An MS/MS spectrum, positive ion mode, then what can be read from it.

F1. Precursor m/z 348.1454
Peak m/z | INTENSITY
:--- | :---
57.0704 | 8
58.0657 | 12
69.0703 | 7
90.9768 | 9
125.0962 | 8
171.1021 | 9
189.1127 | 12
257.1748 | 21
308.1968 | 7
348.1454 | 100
Fragments with one fitting formula: 171.1021 C9H15O3+, 125.0962 C8H13O+, 69.0703 C5H9+, 58.0657 C3H8N+, 57.0704 C4H9+. Eluted at 3.9 min.

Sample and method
Organism: Mus musculus
Mass spectrometer: Q Exactive
Study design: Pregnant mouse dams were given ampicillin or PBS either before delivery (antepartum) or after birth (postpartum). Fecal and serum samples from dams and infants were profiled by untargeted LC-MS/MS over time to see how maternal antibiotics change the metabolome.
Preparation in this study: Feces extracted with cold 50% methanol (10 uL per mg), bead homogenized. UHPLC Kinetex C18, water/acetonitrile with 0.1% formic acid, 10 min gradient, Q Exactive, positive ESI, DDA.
Method: C18 positive mode DDA Q Exactive
Material: serum
Project: Maternal Infant Mouse Antibiotics
